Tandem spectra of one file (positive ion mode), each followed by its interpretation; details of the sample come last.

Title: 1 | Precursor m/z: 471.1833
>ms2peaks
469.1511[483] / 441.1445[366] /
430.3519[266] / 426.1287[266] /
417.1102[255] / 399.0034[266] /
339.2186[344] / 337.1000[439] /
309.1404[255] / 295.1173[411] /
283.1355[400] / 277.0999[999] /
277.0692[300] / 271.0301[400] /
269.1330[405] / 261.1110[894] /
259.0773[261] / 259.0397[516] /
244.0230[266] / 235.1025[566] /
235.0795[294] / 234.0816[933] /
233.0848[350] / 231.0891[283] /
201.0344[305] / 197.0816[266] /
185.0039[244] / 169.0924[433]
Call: Losses from the precursor: C2H7N to 426.1287. No confident formula. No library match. RT = 2.5 min

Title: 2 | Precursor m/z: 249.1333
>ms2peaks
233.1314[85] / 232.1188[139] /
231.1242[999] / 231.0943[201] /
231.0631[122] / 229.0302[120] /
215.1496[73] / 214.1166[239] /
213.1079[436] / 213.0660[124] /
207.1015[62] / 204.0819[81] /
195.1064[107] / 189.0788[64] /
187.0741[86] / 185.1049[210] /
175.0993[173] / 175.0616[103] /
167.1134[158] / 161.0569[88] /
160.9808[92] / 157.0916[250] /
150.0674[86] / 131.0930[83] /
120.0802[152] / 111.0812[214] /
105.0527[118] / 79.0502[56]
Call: Losses from the precursor: H2O to 231.1242. By mass alone: 105.0527 C4H9O3+. No confident formula. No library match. RT = 2.6 min

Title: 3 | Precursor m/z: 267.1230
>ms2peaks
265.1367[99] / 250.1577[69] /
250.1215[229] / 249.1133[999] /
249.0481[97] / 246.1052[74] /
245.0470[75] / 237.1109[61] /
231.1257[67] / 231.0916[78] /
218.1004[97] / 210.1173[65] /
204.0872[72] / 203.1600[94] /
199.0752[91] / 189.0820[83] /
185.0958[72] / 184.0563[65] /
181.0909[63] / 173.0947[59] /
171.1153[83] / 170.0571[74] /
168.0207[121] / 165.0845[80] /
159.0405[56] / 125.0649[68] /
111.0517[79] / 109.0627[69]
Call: Tentative composition C14H19O5+. May be an in-source fragment. RT = 2.7 min.
Peak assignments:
- 249.1133 = C14H17O4+ (H2O lost)
- 237.1109 = C13H17O4+ (CH2O lost)
- 199.0752 = C13H11O2+ (CH8O3 lost)
- 185.0958 = C13H13O+ (CH6O4 lost)
- 173.0947 = C12H13O+ (C2H6O4 lost)
- 171.1153 = C13H15+ (CH4O5 lost)

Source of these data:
Source given for the study: environmental samples
Mass spectrometer: maXis
Setting: temperate forest facility
Treatment: cadaver decomposition
Method: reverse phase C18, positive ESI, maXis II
Material: soil swab near human cadaver
Study: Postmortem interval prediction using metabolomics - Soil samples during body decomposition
